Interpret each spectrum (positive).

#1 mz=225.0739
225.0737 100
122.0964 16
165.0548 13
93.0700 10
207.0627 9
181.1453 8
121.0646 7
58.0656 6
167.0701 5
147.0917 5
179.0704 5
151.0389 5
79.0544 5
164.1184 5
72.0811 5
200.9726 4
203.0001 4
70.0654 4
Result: Precursor loses H2O to 207.0627. Fragments with one fitting formula: 93.0700 C7H9+, 79.0544 C6H7+, 72.0811 C4H10N+, 70.0654 C4H8N+, 58.0656 C3H8N+. Commonly read as 70.0654 (proline immonium), though other structures fit. Observed at 43 s.

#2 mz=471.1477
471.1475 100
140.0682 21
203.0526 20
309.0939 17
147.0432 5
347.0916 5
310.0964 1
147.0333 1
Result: C19H28NaO12+; most likely C19H28O12 as [M+Na]+. No structure assigned. Likely class: Organooxygen compounds. Confidence 0.98. Observed at 43 s.
Fragment ions: 471.1475 C19H28NaO12+ (precursor) | 309.0939 C13H18NaO7+ (C6H10O5 lost) | 203.0526 C6H12NaO6+ | 147.0432 C9H7O2+

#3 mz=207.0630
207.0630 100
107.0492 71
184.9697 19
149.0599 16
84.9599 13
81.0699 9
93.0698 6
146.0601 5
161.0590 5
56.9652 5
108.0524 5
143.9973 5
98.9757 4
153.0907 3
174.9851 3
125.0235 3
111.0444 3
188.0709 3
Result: Ion formula probably C9H12NaO4+. This ion alone may not settle the call. Confidence 0.89. Observed at 44 s.
Fragment ions: 207.0630 C9H12NaO4+ (precursor) | 149.0599 C9H9O2+ (H3NaO2 lost) | 125.0235 C6H5O3+ (C3H7NaO lost) | 111.0444 C6H7O2+ (C3H5NaO2 lost) | 107.0492 C7H7O+ (C2H5NaO3 lost) | 93.0698 C7H9+ (C2H3NaO4 lost) | 81.0699 C6H9+ (C3H3NaO4 lost)

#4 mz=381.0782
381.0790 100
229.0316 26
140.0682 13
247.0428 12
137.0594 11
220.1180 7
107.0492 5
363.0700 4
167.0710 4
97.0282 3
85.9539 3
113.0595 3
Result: C15H18NaO10+; most likely C15H18O10 as [M+Na]+. No structure assigned. This ion alone may not settle the call. Confidence 0.75. Observed at 44 s.
Fragment ions: 381.0790 C15H18NaO10+ (precursor) | 363.0700 C15H16NaO9+ (H2O lost) | 247.0428 C7H12NaO8+ (C8H6O2 lost) | 229.0316 C7H10NaO7+ (C8H8O3 lost) | 167.0710 C9H11O3+ | 137.0594 C8H9O2+ | 113.0595 C6H9O2+ | 107.0492 C7H7O+ | 97.0282 C5H5O2+

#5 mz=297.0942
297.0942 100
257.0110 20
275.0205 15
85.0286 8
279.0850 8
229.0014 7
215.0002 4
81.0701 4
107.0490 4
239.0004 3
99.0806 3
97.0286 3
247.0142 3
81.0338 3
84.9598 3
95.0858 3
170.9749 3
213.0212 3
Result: Ion formula probably C12H18NaO7+. This ion alone may not settle the call. Observed at 44 s.

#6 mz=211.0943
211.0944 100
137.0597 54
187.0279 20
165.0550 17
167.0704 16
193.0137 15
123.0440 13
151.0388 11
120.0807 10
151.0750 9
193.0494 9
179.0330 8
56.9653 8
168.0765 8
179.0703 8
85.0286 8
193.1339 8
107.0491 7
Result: Fragments with one fitting formula: 120.0807 C8H10N+, 85.0286 C4H5O2+. Commonly read as 120.0807 (phenylalanine immonium), though other structures fit. Observed at 44 s.

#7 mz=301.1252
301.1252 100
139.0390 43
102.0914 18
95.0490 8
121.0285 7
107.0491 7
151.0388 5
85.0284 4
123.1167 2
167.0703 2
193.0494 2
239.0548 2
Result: Fragments with one fitting formula: 123.1167 C9H15+, 85.0284 C4H5O2+. Observed at 45 s.

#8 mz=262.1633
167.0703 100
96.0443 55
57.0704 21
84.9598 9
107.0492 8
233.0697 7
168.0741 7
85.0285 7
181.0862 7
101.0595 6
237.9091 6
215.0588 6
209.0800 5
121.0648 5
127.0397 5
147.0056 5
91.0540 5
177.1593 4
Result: Formula candidates: C12H24NO5+ (65% of fragment height). Fragments with one fitting formula: 85.0285 C4H5O2+, 57.0704 C4H9+. Observed at 45 s.

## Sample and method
Organism: Mus musculus
Acquired on: Q Exactive
Study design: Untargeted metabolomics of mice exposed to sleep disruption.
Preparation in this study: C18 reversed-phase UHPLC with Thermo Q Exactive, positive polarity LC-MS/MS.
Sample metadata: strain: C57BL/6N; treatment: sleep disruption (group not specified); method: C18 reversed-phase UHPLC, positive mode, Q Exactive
Study: ONR MouseStudy
Keywords: Sleep disruption
